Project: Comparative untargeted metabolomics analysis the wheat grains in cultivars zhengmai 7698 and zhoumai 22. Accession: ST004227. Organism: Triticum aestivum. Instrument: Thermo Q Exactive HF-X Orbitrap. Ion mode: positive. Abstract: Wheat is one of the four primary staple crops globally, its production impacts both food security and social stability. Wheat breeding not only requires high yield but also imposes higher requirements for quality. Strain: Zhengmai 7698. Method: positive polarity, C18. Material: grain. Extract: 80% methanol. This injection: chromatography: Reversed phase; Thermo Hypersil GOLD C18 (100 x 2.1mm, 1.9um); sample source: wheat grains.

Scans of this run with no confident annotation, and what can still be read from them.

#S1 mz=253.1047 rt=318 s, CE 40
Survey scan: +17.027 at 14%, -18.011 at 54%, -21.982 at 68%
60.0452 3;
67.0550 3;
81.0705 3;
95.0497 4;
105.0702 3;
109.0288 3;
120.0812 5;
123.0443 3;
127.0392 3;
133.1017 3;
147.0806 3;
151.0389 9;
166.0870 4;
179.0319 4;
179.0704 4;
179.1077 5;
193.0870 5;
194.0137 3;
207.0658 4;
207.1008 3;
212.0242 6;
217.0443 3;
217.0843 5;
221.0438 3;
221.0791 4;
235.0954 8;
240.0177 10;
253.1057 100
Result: Precursor loses H2O to 235.0954, CH4O to 221.0791, 2 H2O to 217.0843, CH2O2 to 207.1008. By mass alone: 120.0812 C8H10N+, 95.0497 C6H7O+, 81.0705 C6H9+, 67.0550 C5H7+, 60.0452 C2H6NO+. Often a marker: 120.0812 (phenylalanine immonium); isomers are possible. Formula: undetermined. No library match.

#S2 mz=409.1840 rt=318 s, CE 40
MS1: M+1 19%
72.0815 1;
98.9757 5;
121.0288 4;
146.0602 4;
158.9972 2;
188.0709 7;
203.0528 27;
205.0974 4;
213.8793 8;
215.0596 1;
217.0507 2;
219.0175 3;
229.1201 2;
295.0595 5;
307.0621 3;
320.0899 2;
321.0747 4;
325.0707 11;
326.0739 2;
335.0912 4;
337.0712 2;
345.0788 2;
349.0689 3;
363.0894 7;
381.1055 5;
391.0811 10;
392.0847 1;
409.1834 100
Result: Tentative composition C19H30NaO8+. The call may need more than this one scan.

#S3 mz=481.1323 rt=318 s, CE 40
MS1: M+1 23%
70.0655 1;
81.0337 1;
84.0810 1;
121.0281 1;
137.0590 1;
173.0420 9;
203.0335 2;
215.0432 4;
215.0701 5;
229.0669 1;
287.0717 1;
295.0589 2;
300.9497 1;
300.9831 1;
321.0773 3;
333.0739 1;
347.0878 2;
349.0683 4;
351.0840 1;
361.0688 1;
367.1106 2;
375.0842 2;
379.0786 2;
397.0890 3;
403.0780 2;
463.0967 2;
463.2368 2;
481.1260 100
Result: By mass alone: 84.0810 C5H10N+, 81.0337 C5H5O+, 70.0655 C4H8N+. Formula: undetermined. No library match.

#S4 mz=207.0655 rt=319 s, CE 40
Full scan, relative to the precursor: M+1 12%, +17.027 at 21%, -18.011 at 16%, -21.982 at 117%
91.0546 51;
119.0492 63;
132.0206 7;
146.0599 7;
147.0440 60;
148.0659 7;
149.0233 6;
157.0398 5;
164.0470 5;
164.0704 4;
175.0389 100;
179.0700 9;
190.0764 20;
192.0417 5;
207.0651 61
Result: Likely Sinapic acid, COc1cc(C=CC(=O)O)cc(OC)c1O (C11H12O5, [M+H-H2O]+).
Fragment ions: m/z 91.0546 C7H7+ benzyl/tropylium; m/z 119.0492 C8H7O+ loss of C3H4O3; m/z 147.0440 C9H7O2+ coumaroyl acylium; m/z 149.0233 C8H5O3+ loss of C3H6O; m/z 175.0389 C10H7O3+ loss of CH4O; m/z 179.0700 C10H11O3+ loss of CO; m/z 207.0651 C11H11O4+ (precursor)
Chance of each structure for C11H12O5 [M+H-H2O]+: Sinapic acid, COc1cc(C=CC(=O)O)cc(OC)c1O 81%; none of these 19%

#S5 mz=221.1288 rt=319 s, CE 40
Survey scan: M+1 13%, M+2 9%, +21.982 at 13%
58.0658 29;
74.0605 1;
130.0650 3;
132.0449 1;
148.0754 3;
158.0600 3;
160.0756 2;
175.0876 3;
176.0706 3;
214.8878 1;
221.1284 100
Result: Likely formula C12H16N2O2 ([M+H]+, ion C12H17N2O2+).
Fragment ions: m/z 58.0658 C3H8N+; m/z 130.0650 C9H8N+ loss of C3H9NO2; m/z 132.0449 C8H6NO+ loss of C4H11NO; m/z 148.0754 C9H10NO+ loss of C3H7NO; m/z 158.0600 C10H8NO+ loss of C2H9NO; m/z 160.0756 C10H10NO+ loss of C2H7NO; m/z 175.0876 C10H11N2O+ loss of C2H6O; m/z 176.0706 C10H10NO2+ loss of C2H7N; m/z 221.1284 C12H17N2O2+ (precursor)
Chance of each structure for C12H16N2O2 [M+H]+: O=c1cccc2n1CC1CC2CN(CO)C1 46%; C[N+]1([O-])CC2CC(C1)c1cccc(=O)n1C2 3%; none of these 51%

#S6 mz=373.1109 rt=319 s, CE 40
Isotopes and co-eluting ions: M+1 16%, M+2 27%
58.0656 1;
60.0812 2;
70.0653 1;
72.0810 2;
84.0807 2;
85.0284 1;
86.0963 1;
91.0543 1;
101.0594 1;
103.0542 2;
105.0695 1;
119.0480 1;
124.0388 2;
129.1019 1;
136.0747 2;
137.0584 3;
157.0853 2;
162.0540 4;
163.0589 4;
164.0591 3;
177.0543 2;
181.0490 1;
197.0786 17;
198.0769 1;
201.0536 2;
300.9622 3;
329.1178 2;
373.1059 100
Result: Precursor loses C6H8O6 to 197.0786. By mass alone: 105.0695 C8H9+, 103.0542 C8H7+, 91.0543 C7H7+, 86.0963 C5H12N+, 85.0284 C4H5O2+, 84.0807 C5H10N+, 72.0810 C4H10N+, 70.0653 C4H8N+, 60.0812 C3H10N+, 58.0656 C3H8N+. Formula: undetermined. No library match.

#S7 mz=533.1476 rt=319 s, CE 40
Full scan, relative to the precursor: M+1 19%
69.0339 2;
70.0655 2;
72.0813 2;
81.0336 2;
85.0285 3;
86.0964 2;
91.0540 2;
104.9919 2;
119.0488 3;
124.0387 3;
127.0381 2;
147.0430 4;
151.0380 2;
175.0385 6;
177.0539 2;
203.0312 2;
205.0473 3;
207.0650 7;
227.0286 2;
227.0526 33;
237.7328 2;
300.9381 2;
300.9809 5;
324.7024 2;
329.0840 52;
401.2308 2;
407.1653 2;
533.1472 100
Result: Tentative composition C20H30NaO15+.
Fragment ions: m/z 69.0339 C4H5O+; m/z 85.0285 C4H5O2+; m/z 119.0488 C8H7O+; m/z 147.0430 C7H8NaO2+; m/z 175.0385 C10H7O3+; m/z 205.0473 C9H10NaO4+; m/z 207.0650 C11H11O4+; m/z 227.0526 C8H12NaO6+; m/z 300.9809 C8H6NaO11+; m/z 329.0840 C12H18NaO9+; m/z 533.1472 C20H30NaO15+ (precursor)
Chance of each structure for C20H30O15 [M+Na]+: CC(=O)OCC1OC(OC2(COC(C)=O)OC(CO)C(O)C2O)C(OC(C)=O)C(OC(C)=O)C1O 9%; CC(=O)OCC1OC(OC2(COC(C)=O)OC(CO)C(O)C2O)C(OC(C)=O)C(O)C1OC(C)=O 7%; none of these 84%

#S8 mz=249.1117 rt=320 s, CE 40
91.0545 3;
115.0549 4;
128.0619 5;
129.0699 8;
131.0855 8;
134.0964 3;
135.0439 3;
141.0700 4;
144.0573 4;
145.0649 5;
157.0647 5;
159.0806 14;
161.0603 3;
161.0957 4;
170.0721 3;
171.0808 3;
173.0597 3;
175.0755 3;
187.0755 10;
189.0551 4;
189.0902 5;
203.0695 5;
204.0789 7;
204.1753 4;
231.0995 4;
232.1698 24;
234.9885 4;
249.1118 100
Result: The ion is C14H17O4+. A better scan would help confirm this. The spectrum may be mixed.
Fragment ions: m/z 91.0545 C7H7+; m/z 115.0549 C9H7+; m/z 128.0619 C10H8+•; m/z 129.0699 C10H9+; m/z 131.0855 C10H11+; m/z 135.0439 C8H7O2+; m/z 141.0700 C11H9+; m/z 144.0573 C10H8O+•; m/z 145.0649 C10H9O+; m/z 157.0647 C11H9O+ loss of C3H8O3; m/z 159.0806 C11H11O+ loss of C3H6O3; m/z 161.0603 C10H9O2+ loss of C4H8O2; m/z 161.0957 C11H13O+ loss of C3H4O3; m/z 171.0808 C12H11O+ loss of C2H6O3; m/z 173.0597 C11H9O2+ loss of C3H8O2; m/z 175.0755 C11H11O2+ loss of C3H6O2; m/z 187.0755 C12H11O2+ loss of C2H6O2; m/z 189.0551 C11H9O3+ loss of C3H8O; m/z 204.0789 C12H12O3+•; m/z 249.1118 C14H17O4+ (precursor)

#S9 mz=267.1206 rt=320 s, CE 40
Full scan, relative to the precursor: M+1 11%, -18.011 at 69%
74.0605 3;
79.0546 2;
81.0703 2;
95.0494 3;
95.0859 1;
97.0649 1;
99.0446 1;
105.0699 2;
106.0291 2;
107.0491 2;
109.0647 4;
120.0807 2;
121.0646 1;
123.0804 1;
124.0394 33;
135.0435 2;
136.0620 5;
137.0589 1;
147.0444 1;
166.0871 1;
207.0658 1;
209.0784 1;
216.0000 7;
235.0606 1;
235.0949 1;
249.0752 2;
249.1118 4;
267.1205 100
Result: Tentative composition C12H20NaO5+. The call may need more than this one scan.

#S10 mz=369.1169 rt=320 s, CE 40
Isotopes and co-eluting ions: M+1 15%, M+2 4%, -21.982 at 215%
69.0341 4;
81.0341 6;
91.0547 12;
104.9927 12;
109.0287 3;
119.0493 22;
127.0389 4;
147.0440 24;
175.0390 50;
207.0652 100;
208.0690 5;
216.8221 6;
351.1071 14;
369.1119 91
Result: Precursor loses H2O to 351.1071, C6H10O5 to 207.0652. By mass alone: 91.0547 C7H7+, 81.0341 C5H5O+. Formula: undetermined. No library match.

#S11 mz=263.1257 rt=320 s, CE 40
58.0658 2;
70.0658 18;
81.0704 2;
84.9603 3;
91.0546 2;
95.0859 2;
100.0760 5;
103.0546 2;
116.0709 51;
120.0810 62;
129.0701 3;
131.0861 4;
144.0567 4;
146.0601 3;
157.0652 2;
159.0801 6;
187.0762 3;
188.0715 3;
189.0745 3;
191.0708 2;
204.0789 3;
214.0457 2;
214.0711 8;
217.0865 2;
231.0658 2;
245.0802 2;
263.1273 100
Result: By mass alone: 120.0810 C8H10N+, 116.0709 C5H10NO2+, 100.0760 C5H10NO+, 70.0658 C4H8N+. Often a marker: 120.0810 (phenylalanine immonium), 70.0658 (proline immonium); isomers are possible. Formula: undetermined. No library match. The spectrum may be mixed.

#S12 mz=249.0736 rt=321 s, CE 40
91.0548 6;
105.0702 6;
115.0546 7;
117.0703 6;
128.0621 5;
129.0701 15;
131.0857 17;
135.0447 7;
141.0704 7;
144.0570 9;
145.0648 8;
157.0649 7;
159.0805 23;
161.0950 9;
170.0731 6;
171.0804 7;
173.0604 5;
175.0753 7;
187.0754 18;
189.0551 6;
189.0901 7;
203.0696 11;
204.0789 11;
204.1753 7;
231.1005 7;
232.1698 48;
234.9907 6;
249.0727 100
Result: By mass alone: 117.0703 C9H9+, 105.0702 C8H9+, 91.0548 C7H7+. Formula: undetermined. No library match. The spectrum may be mixed.

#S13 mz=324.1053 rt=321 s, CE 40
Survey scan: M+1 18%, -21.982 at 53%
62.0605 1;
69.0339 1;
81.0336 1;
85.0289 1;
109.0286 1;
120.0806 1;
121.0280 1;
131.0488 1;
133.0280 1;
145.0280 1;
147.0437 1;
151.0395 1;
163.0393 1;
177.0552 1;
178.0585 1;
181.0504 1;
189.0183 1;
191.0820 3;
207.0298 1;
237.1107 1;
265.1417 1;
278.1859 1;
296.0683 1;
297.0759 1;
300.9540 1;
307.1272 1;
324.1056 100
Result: By mass alone: 120.0806 C8H10N+, 85.0289 C4H5O2+, 69.0339 C4H5O+, 62.0605 C2H8NO+. Often a marker: 120.0806 (phenylalanine immonium); isomers are possible. Formula: undetermined. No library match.

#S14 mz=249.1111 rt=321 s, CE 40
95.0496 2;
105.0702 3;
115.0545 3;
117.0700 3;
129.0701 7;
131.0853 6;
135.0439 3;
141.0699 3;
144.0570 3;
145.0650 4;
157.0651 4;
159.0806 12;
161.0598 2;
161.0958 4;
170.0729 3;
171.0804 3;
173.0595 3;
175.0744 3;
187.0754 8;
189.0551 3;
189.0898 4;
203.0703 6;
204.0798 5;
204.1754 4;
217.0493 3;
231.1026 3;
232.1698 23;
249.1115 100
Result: The ion is C14H17O4+. A better scan would help confirm this. The spectrum may be mixed.
Fragment ions: m/z 95.0496 C6H7O+; m/z 105.0702 C8H9+; m/z 115.0545 C9H7+; m/z 117.0700 C9H9+; m/z 129.0701 C10H9+; m/z 131.0853 C10H11+; m/z 135.0439 C8H7O2+; m/z 141.0699 C11H9+; m/z 144.0570 C10H8O+•; m/z 145.0650 C10H9O+; m/z 157.0651 C11H9O+ loss of C3H8O3; m/z 159.0806 C11H11O+ loss of C3H6O3; m/z 161.0598 C10H9O2+ loss of C4H8O2; m/z 161.0958 C11H13O+ loss of C3H4O3; m/z 170.0729 C12H10O+•; m/z 171.0804 C12H11O+ loss of C2H6O3; m/z 173.0595 C11H9O2+ loss of C3H8O2; m/z 187.0754 C12H11O2+ loss of C2H6O2; m/z 189.0551 C11H9O3+ loss of C3H8O; m/z 203.0703 C12H11O3+ loss of C2H6O; m/z 231.1026 C14H15O3+ loss of H2O; m/z 249.1115 C14H17O4+ (precursor)

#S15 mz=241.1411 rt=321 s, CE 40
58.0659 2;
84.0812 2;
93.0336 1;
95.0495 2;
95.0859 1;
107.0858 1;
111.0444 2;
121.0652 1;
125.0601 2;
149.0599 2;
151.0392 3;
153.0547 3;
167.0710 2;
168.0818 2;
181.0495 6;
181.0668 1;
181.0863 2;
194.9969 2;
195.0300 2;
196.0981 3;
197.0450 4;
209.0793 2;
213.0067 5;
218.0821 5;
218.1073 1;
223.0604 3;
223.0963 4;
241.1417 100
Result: By mass alone: 84.0812 C5H10N+, 58.0659 C3H8N+. Often a marker: 84.0812 (lysine or pipecolate immonium); isomers are possible. Formula: undetermined. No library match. The spectrum may be mixed.

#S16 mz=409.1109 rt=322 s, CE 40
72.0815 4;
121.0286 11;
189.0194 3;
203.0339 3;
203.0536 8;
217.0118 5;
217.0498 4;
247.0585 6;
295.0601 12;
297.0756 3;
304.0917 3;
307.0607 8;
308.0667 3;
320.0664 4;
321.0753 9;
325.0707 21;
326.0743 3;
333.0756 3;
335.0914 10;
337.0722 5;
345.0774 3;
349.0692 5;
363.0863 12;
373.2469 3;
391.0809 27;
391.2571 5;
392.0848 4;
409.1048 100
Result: Reads as metal adduct ion. The spectrum may be mixed.

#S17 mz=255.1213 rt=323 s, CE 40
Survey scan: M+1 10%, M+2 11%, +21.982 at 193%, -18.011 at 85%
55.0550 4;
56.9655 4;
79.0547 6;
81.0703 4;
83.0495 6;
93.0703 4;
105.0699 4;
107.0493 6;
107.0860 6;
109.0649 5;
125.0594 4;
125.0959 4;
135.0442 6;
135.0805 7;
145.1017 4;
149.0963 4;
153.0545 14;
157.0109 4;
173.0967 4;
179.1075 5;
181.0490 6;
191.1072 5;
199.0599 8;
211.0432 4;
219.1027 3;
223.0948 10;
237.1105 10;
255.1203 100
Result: Precursor loses H2O to 237.1105, CH4O to 223.0948, C4H8 to 199.0599, C6H10O4 to 109.0649. By mass alone: 145.1017 C11H13+, 107.0860 C8H11+, 105.0699 C8H9+, 93.0703 C7H9+, 83.0495 C5H7O+, 81.0703 C6H9+, 79.0547 C6H7+, 55.0550 C4H7+. Formula: undetermined. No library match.

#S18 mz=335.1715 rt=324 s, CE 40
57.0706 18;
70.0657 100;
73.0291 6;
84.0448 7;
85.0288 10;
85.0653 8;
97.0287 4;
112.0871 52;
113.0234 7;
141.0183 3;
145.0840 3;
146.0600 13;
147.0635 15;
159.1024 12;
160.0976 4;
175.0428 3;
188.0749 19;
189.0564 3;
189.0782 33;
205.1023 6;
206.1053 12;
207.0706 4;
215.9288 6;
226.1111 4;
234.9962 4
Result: By mass alone: 159.1024 C8H15O3+, 113.0234 C5H5O3+, 112.0871 C5H10N3+, 85.0653 C5H9O+, 85.0288 C4H5O2+, 84.0448 C4H6NO+, 73.0291 C3H5O2+, 70.0657 C4H8N+, 57.0706 C4H9+. Often a marker: 70.0657 (proline immonium); isomers are possible. Formula candidates: C16H23N4O4+ 0.30. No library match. The spectrum may be mixed.

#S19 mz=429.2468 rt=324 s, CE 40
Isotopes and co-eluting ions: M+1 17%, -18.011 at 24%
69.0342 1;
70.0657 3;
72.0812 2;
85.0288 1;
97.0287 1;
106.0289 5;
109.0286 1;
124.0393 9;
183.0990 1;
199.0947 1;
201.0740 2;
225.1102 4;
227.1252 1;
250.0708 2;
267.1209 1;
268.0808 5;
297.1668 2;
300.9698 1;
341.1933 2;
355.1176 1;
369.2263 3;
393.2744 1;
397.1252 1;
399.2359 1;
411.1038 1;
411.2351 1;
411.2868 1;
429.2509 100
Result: Precursor loses CH2O to 399.2359, C2H4O2 to 369.2263. By mass alone: 97.0287 C5H5O2+, 85.0288 C4H5O2+, 72.0812 C4H10N+, 70.0657 C4H8N+, 69.0342 C4H5O+. Often a marker: 70.0657 (proline immonium); isomers are possible. Formula: undetermined. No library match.
